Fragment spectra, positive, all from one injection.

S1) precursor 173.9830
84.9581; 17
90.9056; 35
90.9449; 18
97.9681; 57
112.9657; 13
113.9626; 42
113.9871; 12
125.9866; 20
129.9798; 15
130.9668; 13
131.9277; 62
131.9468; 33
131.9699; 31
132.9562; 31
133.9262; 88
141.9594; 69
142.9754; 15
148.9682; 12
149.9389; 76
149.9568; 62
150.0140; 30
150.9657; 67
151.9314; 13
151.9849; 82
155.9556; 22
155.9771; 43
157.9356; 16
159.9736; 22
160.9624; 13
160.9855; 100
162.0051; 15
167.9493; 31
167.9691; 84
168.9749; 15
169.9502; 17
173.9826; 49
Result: Likely inorganic or metal-containing ion. This scan alone may not settle the call. Confidence 0.78. Retention time: 889 s.

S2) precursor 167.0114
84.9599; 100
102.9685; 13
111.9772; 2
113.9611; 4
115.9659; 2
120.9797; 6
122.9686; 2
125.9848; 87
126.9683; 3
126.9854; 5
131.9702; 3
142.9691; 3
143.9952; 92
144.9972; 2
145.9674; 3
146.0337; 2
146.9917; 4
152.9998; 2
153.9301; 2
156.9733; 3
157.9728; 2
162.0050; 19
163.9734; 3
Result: Likely inorganic or metal-containing ion. Confidence 0.80. Retention time: 889 s.

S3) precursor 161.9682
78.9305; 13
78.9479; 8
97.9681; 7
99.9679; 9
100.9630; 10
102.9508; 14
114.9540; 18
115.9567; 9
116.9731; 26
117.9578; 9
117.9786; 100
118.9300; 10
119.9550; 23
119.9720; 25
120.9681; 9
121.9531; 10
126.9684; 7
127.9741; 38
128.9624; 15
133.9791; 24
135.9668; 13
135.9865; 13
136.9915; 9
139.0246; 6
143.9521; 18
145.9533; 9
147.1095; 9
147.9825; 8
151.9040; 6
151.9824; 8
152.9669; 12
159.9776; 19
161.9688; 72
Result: Likely inorganic or metal-containing ion. This scan alone may not settle the call. Confidence 0.78. Retention time: 883 s.

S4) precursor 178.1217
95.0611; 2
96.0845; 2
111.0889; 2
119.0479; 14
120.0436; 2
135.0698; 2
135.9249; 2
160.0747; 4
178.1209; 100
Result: C11H16NO+; most likely C11H15NO as [M+H]+. No structure assigned. Confidence 0.74. Retention time: 880 s.
Peak formulas, by exact mass: 119.0479 C8H7O+ (C3H9N lost); 120.0436 C7H6NO+ (C4H10 lost); 178.1209 precursor

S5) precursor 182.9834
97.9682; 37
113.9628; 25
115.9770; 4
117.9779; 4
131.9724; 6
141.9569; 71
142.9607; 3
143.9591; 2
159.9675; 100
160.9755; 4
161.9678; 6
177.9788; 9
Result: Likely inorganic or metal-containing ion. Confidence 0.80. Retention time: 888 s.

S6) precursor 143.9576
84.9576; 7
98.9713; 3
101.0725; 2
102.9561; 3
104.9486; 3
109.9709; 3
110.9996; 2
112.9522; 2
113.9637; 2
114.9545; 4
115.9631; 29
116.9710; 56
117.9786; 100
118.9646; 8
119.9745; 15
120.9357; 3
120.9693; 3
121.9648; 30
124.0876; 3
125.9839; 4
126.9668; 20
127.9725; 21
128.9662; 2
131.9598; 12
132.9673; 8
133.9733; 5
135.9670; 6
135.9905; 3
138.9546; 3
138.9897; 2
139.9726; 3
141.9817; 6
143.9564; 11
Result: Likely inorganic or metal-containing ion. Confidence 0.80. Retention time: 883 s.

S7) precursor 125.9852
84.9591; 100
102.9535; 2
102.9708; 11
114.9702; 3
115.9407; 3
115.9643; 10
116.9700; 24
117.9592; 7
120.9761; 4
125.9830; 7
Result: Likely inorganic or metal-containing ion. Confidence 0.80. Retention time: 888 s.

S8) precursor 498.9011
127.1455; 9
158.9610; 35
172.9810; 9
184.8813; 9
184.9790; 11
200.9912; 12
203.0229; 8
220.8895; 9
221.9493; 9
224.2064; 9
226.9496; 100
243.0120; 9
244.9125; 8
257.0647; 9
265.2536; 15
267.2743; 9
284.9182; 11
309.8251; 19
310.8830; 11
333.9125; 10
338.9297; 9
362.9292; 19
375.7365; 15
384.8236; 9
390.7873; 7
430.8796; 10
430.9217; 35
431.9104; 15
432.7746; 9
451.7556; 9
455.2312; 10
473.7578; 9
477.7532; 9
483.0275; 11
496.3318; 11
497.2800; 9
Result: Likely inorganic or metal-containing ion. This scan alone may not settle the call. Confidence 0.77. Retention time: 881 s.

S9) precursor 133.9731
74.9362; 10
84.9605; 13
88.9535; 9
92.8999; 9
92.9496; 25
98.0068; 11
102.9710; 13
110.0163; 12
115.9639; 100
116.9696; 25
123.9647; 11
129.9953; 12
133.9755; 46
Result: Composition C3H4NOS2+; not identified further. This scan alone may not settle the call. Retention time: 884 s.

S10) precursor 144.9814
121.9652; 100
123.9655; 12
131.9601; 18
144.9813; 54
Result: Tentative composition C5H2N2NaS+. This scan alone may not settle the call. Much of the strong signal is not assigned to this ion. Retention time: 878 s.

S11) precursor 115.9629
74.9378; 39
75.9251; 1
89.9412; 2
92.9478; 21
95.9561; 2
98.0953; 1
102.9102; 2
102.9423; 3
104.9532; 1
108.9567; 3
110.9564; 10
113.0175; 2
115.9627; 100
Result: Likely inorganic or metal-containing ion. Confidence 0.80. Retention time: 884 s.

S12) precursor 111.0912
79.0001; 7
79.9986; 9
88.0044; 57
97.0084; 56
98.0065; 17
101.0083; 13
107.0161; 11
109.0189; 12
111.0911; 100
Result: Tentative composition C6H11N2+. This scan alone may not settle the call. Retention time: 880 s.

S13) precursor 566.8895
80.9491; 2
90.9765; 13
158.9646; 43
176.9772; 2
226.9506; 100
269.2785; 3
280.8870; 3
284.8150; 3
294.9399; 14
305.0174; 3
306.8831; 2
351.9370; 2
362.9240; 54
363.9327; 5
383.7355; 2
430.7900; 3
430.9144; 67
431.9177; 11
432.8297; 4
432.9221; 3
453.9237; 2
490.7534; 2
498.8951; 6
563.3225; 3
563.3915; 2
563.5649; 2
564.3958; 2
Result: Likely inorganic or metal-containing ion. Confidence 0.80. Retention time: 880 s.

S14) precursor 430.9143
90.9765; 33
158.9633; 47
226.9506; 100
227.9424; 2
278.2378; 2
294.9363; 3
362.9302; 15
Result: Likely inorganic or metal-containing ion. Confidence 0.80. Retention time: 877 s.

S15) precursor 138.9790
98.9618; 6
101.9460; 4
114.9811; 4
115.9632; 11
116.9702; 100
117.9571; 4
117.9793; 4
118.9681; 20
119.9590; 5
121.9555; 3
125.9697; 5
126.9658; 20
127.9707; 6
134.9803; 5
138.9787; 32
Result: Likely inorganic or metal-containing ion. Confidence 0.80. Retention time: 882 s.

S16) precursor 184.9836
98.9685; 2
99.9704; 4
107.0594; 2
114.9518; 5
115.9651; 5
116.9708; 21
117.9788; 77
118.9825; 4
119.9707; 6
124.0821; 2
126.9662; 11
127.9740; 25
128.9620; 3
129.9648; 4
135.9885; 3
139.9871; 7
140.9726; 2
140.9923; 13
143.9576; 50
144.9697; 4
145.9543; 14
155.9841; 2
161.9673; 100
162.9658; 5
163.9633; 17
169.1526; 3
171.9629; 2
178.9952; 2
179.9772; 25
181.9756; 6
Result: Likely inorganic or metal-containing ion. Confidence 0.80. Retention time: 881 s.

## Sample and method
Organism: Mus musculus
MS platform: maXis
Method: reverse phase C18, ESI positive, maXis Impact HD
Time: 6 months
Treatment: normal chow diet
Material: feces
Strain: C57Bl/6
Genotype: wild type
Antibiotics: none
Extract: ethanol-water (9:1)
Project: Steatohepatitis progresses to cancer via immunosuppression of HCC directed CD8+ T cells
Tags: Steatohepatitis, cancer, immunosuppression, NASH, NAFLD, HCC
